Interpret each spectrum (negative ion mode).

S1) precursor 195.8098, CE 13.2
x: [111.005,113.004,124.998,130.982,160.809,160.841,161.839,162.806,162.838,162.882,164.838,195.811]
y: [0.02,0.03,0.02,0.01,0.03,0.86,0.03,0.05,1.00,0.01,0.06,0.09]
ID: Likely inorganic or metal-containing ion. tR 780 s.

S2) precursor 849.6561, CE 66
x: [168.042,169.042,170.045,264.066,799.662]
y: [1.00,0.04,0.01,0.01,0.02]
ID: A weak lead: SM 42:1;O2, C47H95N2O6P, [M+Cl]-. tR 792 s.

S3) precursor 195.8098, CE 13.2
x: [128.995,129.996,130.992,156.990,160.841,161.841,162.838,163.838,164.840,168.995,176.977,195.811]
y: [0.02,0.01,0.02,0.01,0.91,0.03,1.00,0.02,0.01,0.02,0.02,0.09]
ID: Likely inorganic or metal-containing ion. tR 801 s.

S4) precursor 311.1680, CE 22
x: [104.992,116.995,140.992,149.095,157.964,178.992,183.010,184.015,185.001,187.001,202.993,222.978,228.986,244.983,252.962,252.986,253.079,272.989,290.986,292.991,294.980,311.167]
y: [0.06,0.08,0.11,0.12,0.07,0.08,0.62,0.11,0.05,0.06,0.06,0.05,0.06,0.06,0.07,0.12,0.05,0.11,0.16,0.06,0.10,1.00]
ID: Tentative composition C17H27O3S-. A better scan would help confirm this. tR 810 s.

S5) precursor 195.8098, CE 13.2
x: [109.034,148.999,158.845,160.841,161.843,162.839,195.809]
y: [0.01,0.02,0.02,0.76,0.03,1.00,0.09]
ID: Likely inorganic or metal-containing ion. tR 823 s.

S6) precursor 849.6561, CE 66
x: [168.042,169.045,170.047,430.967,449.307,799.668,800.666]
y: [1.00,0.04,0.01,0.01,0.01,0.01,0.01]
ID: A weak lead: SM 42:1;O2, C47H95N2O6P, [M+Cl]-. tR 828 s.

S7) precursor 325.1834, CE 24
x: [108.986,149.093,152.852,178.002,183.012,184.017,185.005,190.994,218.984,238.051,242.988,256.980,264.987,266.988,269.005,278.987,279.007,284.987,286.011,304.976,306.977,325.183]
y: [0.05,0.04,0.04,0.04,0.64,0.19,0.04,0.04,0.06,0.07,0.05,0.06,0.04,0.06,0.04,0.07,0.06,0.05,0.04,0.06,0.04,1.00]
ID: Tentative composition C18H29O3S-. Likely class: Benzene and substituted derivatives. tR 835 s.
Candidates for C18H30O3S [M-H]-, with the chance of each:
Dodecylbenzenesulfonic acid, CCCCCCCCCCCCc1ccc(S(=O)(=O)O)cc1 0.25
4-dodecan-3-ylbenzenesulfonic acid, CCCCCCCCCC(CC)c1ccc(S(=O)(=O)O)cc1 0.04
something else 0.71
Fragment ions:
183.012 C8H7O3S-
325.183 C18H29O3S- (precursor)

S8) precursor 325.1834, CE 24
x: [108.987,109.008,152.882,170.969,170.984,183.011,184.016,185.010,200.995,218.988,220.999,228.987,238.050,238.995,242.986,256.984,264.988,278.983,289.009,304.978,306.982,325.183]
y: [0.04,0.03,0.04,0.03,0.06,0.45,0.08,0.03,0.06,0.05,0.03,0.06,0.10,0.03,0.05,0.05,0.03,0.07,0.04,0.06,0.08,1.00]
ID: The ion is C18H29O3S-. A better scan would help confirm this. tR 867 s.

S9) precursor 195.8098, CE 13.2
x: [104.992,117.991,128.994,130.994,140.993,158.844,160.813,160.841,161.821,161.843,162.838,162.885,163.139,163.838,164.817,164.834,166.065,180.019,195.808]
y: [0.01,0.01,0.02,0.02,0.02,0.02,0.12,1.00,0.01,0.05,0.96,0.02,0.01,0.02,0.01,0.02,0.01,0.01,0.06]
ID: Likely inorganic or metal-containing ion. tR 876 s.

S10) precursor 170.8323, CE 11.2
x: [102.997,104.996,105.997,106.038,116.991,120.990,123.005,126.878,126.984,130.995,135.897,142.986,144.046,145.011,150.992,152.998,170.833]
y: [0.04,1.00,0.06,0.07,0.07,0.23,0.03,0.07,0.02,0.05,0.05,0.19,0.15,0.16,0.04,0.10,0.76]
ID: Likely inorganic or metal-containing ion. A better scan would help confirm this. tR 900 s.

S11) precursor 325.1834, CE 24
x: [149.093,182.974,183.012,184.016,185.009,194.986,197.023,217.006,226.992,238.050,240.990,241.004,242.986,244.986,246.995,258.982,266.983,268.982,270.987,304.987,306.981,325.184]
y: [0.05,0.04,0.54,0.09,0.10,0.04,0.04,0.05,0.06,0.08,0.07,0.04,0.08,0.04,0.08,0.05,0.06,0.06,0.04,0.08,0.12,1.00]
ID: The ion is C18H29O3S-. A better scan would help confirm this. tR 908 s.

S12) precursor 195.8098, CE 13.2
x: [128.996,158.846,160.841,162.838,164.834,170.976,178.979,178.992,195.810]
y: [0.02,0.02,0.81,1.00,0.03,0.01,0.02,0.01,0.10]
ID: Likely inorganic or metal-containing ion. tR 917 s.

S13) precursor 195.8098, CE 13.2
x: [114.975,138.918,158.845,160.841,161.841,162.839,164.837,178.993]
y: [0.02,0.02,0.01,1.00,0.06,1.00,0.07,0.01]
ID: Likely inorganic or metal-containing ion. tR 950 s.

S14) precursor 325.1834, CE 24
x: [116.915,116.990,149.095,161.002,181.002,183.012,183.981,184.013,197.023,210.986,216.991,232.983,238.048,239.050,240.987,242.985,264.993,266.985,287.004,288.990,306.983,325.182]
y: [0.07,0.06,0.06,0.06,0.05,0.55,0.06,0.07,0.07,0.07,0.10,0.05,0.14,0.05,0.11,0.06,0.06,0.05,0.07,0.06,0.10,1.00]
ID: The ion is C18H29O3S-. A better scan would help confirm this. tR 963 s.

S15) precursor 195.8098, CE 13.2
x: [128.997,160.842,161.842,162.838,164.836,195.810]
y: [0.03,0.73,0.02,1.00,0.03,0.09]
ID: Likely inorganic or metal-containing ion. tR 971 s.

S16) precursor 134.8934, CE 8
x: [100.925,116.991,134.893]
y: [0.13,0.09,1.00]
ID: Likely inorganic or metal-containing ion. tR 973 s.

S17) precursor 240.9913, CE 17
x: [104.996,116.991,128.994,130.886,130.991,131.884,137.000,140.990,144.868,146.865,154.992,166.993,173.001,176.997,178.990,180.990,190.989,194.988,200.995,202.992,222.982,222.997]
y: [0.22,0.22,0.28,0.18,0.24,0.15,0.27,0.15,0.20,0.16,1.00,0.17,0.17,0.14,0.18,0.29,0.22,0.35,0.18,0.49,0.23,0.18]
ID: Tentative composition C8H2F5O3-. tR 989 s.

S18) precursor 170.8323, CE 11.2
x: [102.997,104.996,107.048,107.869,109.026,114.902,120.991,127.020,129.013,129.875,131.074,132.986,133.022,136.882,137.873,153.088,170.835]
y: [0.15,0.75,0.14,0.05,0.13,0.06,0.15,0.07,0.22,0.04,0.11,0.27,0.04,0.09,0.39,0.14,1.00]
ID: Likely inorganic or metal-containing ion. A better scan would help confirm this. tR 998 s.

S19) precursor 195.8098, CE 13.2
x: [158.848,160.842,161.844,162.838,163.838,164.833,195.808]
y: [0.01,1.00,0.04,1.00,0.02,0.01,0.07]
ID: Likely inorganic or metal-containing ion. tR 1001 s.

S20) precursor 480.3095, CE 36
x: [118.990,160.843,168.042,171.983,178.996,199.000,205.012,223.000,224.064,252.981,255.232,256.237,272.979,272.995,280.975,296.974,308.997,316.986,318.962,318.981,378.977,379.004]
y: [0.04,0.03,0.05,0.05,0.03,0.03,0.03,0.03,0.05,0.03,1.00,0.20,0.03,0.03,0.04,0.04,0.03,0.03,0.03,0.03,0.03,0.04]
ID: Tentative composition C30H42NO4-. tR 1013 s.
Fragment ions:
255.232 C16H31O2-

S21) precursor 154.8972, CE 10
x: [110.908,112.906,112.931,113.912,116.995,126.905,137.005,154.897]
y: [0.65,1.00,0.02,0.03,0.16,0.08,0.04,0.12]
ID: Likely inorganic or metal-containing ion. A better scan would help confirm this. tR 1013 s.

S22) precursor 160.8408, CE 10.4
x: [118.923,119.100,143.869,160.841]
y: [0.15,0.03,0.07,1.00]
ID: Likely inorganic or metal-containing ion. tR 1031 s.

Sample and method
Source: Homo sapiens
Instrument: Agilent 6550 QTOF
Clinical group: unexplained infertility
Method: RPLC negative mode
Material: follicular fluid
Sample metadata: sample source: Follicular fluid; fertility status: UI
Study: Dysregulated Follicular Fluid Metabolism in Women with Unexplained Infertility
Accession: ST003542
